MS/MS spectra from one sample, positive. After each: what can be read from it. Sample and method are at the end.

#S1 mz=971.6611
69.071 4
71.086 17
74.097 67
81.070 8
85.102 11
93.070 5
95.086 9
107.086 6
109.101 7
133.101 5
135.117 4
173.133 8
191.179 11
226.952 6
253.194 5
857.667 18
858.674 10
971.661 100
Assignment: By mass alone: 173.133 C13H17+, 135.117 C10H15+, 109.101 C8H13+, 107.086 C8H11+, 95.086 C7H11+, 93.070 C7H9+, 85.102 C6H13+, 81.070 C6H9+, 74.097 C4H12N+, 71.086 C5H11+. RT 702 s.

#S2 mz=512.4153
57.071 9 C4H9+
57.919 3
69.070 5 C5H9+
71.086 5 C5H11+
74.097 25
83.086 3
85.102 4
87.045 3
89.060 100 C4H9O2+
90.064 5
95.086 8 C7H11+
133.086 48
135.117 3
177.111 14
256.264 5 C16H34NO+
283.265 3
327.200 6
512.421 26 C26H58NO8+ precursor
Assignment: Ion formula probably C26H58NO8+. RT 701 s.

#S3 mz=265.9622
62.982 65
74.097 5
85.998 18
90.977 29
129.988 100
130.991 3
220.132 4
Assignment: Reads as inorganic or metal-containing ion. RT 704 s.

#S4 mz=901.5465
74.097 100 C4H12N+
95.086 14 C7H11+
216.904 15
473.233 25 C30H33O5+
484.227 17
485.233 21
503.243 36 C31H35O6+
504.246 13
514.237 13
515.244 24
531.239 46
532.242 17
559.235 19 C34H31N4O4+
591.258 25
823.513 18 C50H69N3O7+•
883.537 38 C55H71N4O6+
884.537 27
885.551 32
Assignment: Ion formula probably C55H73N4O7+. The call may need more than this one scan. RT 703 s.
Candidates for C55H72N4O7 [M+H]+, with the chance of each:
C=Cc1c(C)c2cc3nc(c4c5[nH]c(cc6nc(cc1[nH]2)C(C=O)=C6CC)c(C)c5C(=O)C4(O)C(=O)OC)C(CCC(=O)OCC=C(C)CCCC(C)CCCC(C)CCCC(C)C)C3C 0.27
something else 0.73

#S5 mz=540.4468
57.071 18 C4H9+
60.045 7
69.070 11 C5H9+
71.086 12 C5H11+
74.097 23
81.070 14 C6H9+
89.060 100
95.086 13 C7H11+
109.102 12 C8H13+
121.101 8
133.086 49
177.112 12
191.179 18 C14H23+
250.253 9 C17H32N+
252.267 8
264.268 8
303.334 9
540.445 24 C28H62NO8+ precursor
Assignment: Ion formula probably C28H62NO8+. RT 702 s.

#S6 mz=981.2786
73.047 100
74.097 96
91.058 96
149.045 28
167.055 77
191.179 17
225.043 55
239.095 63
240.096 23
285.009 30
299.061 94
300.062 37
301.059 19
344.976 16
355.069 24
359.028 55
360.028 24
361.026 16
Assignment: Reads as siloxane background ion. RT 705 s.

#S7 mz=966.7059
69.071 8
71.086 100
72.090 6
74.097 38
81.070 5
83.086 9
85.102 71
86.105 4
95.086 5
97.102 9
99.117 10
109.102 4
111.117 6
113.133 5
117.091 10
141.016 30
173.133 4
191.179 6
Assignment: By mass alone: 117.091 C6H13O2+, 113.133 C8H17+, 111.117 C8H15+, 99.117 C7H15+, 97.102 C7H13+, 85.102 C6H13+, 83.086 C6H11+, 81.070 C6H9+, 74.097 C4H12N+, 71.086 C5H11+. RT 702 s.

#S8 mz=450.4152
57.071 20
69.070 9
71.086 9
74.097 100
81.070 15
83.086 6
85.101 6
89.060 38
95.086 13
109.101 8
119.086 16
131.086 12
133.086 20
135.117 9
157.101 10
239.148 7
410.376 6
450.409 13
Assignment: By mass alone: 135.117 C10H15+, 131.086 C10H11+, 119.086 C9H11+, 109.101 C8H13+, 95.086 C7H11+, 89.060 C4H9O2+, 85.101 C6H13+, 83.086 C6H11+, 81.070 C6H9+, 74.097 C4H12N+, 71.086 C5H11+, 69.070 C5H9+. Commonly read as 89.060 (polyethylene glycol unit), though other structures fit. RT 703 s.

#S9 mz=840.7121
59.050 36 C3H7O+
69.071 10 C5H9+
71.086 64 C5H11+
74.097 100
75.100 5
81.070 9 C6H9+
83.086 8 C6H11+
85.102 39 C6H13+
95.086 12 C7H11+
97.102 7 C7H13+
99.117 7 C7H15+
107.086 6 C8H11+
109.101 8 C8H13+
117.091 11 C6H13O2+
133.101 5
135.116 6 C10H15+
173.132 5 C13H17+
191.179 10 C14H23+
Assignment: Ion formula probably C46H98NO11+. The call may need more than this one scan. RT 701 s.

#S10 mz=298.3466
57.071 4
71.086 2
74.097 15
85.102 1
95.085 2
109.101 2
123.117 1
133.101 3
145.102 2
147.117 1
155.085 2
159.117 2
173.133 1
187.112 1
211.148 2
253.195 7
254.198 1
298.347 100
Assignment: The ion is C20H44N+. RT 705 s.

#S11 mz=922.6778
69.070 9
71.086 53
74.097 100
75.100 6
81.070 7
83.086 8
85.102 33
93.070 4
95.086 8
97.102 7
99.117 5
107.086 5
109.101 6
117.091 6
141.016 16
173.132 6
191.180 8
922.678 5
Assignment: By mass alone: 117.091 C6H13O2+, 109.101 C8H13+, 97.102 C7H13+, 95.086 C7H11+, 85.102 C6H13+, 83.086 C6H11+, 81.070 C6H9+, 74.097 C4H12N+, 71.086 C5H11+, 69.070 C5H9+. RT 705 s.

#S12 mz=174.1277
57.034 2
57.070 2 C4H9+
73.029 3
102.091 3
104.071 3
118.065 7 C8H8N+
120.080 1 C8H10N+
121.101 2
132.081 26 C9H10N+
133.084 3
133.102 1
144.081 2 C10H10N+
145.088 5 C10H11N+•
148.097 6
158.096 3 C11H12N+
159.104 6 C11H13N+•
174.128 100 C12H16N+ precursor
Assignment: [M+H]+ of C12H15N, probably 2,2,4-Trimethyl-1,2-dihydroquinoline, CC1=CC(C)(C)Nc2ccccc21. Likely class: Quinolines and derivatives. RT 704 s.
Candidates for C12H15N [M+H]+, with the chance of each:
2,2,4-Trimethyl-1,2-dihydroquinoline, CC1=CC(C)(C)Nc2ccccc21 0.73
something else 0.27

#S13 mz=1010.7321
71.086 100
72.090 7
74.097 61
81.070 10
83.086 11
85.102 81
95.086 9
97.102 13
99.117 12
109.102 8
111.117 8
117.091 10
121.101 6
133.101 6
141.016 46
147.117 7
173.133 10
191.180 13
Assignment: By mass alone: 173.133 C13H17+, 147.117 C11H15+, 117.091 C6H13O2+, 111.117 C8H15+, 109.102 C8H13+, 99.117 C7H15+, 97.102 C7H13+, 95.086 C7H11+, 85.102 C6H13+, 83.086 C6H11+, 81.070 C6H9+, 74.097 C4H12N+, 71.086 C5H11+. RT 703 s.

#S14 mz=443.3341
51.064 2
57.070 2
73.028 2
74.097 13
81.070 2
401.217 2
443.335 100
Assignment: The ion is C23H48NaO6+. This ion alone may not settle the call. RT 705 s.

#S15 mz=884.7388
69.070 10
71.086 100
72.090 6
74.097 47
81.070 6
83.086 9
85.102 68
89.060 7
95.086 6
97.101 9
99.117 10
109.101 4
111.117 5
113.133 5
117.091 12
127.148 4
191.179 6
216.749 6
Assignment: By mass alone: 117.091 C6H13O2+, 113.133 C8H17+, 111.117 C8H15+, 99.117 C7H15+, 97.101 C7H13+, 95.086 C7H11+, 89.060 C4H9O2+, 85.102 C6H13+, 83.086 C6H11+, 81.070 C6H9+, 74.097 C4H12N+, 71.086 C5H11+, 69.070 C5H9+. RT 704 s.

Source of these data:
Source given for the study: environmental samples
MS platform: Q Exactive HF
Study design: Non-targeted LC-MS/MS profiling of the soil metabolome from a forest, sampled. The runs are soil samples with blanks and pooled QC; no treatment groups are defined.
Preparation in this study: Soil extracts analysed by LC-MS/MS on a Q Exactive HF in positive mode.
Setting: forest
Material: forest soil
Method: positive mode LC-MS/MS, Q Exactive HF
Dataset: Tuebingen Forest Soil Meta-Metabolome
Repository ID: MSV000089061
